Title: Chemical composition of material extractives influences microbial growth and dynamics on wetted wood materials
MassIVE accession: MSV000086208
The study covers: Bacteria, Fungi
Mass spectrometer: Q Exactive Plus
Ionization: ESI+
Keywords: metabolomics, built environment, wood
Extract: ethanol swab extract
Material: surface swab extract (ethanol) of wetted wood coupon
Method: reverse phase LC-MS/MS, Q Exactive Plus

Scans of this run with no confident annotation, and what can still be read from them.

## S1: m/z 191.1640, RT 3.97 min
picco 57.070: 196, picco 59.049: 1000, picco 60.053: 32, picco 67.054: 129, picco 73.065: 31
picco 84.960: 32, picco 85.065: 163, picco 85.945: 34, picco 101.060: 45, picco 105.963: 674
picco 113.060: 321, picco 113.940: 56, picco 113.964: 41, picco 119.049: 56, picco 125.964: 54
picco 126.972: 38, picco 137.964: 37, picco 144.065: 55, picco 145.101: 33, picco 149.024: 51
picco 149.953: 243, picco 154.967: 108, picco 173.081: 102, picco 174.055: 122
By mass alone: 59.049 C3H7O+, 57.070 C4H9+.

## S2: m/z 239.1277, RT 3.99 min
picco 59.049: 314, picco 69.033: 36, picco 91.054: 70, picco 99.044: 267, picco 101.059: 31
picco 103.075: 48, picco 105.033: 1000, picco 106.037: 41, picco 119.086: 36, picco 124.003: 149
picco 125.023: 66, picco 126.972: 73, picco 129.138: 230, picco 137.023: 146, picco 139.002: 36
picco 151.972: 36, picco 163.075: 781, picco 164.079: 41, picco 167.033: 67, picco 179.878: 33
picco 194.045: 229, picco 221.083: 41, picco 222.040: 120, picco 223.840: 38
By mass alone: 129.138 C7H17N2+, 91.054 C7H7+, 59.049 C3H7O+.

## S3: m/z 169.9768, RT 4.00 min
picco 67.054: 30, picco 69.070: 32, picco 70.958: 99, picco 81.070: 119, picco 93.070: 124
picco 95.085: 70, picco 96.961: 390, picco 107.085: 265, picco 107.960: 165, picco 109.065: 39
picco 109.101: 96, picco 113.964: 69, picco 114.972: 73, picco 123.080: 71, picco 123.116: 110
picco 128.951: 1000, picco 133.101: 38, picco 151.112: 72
Reads as iron adduct ion (FeC4H6N2O2+). Estimated probability 0.97.

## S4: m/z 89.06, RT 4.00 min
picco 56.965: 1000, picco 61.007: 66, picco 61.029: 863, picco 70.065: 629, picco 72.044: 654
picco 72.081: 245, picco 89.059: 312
By mass alone: 61.029 C2H5O2+.

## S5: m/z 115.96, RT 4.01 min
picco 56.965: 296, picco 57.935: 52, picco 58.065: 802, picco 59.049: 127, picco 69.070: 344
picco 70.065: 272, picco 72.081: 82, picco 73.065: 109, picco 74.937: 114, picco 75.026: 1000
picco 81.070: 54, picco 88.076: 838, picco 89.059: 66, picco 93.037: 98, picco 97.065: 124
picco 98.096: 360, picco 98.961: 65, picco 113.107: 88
Unknown.

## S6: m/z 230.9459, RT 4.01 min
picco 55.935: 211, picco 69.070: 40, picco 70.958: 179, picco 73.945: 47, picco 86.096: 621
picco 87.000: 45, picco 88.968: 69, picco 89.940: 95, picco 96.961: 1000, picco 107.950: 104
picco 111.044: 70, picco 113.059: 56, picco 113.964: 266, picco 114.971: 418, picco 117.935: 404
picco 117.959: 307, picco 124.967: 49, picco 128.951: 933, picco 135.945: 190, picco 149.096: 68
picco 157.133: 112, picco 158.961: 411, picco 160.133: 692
Likely inorganic or metal-containing ion. Estimated probability 0.80.

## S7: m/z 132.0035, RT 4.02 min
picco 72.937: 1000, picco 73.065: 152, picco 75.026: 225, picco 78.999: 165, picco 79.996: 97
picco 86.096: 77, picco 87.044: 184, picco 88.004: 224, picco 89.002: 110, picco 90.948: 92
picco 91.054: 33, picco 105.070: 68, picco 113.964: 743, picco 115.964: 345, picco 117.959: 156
Unknown.

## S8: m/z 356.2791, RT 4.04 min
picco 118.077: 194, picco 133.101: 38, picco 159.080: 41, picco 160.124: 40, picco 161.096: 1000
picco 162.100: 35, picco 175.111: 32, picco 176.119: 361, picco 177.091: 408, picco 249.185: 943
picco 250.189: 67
No confident match or formula.

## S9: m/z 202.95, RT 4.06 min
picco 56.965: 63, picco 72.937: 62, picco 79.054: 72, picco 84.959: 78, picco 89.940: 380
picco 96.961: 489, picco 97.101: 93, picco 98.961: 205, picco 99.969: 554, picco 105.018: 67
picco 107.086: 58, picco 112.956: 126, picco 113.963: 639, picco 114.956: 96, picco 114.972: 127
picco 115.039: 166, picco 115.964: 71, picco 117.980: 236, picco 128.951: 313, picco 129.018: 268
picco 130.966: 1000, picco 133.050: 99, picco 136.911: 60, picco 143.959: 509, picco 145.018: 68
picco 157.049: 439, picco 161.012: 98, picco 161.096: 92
Likely inorganic or metal-containing ion. Estimated probability 0.80.

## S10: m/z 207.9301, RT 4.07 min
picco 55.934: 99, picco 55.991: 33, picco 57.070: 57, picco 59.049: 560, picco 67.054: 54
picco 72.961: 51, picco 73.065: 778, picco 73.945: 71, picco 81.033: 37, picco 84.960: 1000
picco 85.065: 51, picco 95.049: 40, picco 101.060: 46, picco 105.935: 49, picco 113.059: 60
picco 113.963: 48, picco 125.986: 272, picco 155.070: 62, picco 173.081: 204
No confident match or formula.

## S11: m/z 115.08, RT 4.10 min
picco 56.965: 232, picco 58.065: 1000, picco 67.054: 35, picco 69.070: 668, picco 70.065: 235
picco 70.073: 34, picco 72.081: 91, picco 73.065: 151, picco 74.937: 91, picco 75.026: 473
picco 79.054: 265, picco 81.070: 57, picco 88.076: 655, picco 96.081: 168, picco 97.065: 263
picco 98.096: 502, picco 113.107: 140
Not annotated.

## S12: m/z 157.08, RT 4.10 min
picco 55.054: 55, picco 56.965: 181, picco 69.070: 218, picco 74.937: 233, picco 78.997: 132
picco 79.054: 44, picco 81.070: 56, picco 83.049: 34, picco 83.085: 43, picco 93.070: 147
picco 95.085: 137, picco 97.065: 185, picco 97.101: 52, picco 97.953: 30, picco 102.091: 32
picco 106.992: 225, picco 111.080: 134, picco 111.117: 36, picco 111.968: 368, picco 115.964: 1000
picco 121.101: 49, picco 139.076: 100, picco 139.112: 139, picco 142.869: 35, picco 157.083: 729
By mass alone: 97.101 C7H13+, 95.085 C7H11+, 93.070 C7H9+, 81.070 C6H9+, 69.070 C5H9+, 55.054 C4H7+.

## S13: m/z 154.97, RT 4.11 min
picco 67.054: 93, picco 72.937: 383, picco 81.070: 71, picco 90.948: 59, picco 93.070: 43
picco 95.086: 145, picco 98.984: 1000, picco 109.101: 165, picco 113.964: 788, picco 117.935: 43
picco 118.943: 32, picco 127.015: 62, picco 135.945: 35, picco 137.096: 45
Likely inorganic or metal-containing ion. Estimated probability 0.80.

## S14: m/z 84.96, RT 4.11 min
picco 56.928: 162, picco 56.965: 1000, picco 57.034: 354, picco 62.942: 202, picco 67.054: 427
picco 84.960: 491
Not annotated.

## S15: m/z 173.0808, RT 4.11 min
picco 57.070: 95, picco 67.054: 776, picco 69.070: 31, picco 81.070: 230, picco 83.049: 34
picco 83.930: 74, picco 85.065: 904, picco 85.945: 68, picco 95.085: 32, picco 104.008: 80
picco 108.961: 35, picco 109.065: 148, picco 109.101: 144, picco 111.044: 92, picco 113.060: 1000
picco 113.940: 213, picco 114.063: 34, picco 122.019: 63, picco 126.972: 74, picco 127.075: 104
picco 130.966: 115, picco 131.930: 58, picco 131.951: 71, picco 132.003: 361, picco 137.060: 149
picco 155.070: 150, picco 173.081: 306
By mass alone: 81.070 C6H9+, 67.054 C5H7+, 57.070 C4H9+.

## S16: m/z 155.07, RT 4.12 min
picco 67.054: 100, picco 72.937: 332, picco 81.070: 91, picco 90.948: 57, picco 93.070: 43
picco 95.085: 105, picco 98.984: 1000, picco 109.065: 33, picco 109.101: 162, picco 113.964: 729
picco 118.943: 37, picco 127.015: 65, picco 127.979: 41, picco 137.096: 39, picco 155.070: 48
By mass alone: 95.085 C7H11+, 81.070 C6H9+, 67.054 C5H7+.

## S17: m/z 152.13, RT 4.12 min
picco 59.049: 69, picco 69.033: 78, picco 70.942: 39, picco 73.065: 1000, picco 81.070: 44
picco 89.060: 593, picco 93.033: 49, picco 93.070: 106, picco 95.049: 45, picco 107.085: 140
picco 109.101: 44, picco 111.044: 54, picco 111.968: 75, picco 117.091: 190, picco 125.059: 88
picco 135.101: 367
By mass alone: 107.085 C8H11+, 93.070 C7H9+.

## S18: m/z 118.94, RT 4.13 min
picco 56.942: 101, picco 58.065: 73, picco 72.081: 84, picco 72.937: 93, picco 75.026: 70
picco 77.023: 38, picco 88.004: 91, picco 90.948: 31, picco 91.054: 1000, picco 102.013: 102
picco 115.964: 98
Unassigned.

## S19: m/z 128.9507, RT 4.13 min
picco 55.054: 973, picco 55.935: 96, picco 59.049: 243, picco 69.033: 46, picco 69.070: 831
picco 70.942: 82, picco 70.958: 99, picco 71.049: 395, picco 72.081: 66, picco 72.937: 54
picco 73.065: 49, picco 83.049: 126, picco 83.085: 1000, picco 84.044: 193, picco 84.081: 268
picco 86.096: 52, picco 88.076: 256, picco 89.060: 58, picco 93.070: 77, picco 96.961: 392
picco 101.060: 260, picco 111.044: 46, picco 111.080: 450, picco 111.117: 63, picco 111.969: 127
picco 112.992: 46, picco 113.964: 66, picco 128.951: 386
Not annotated.
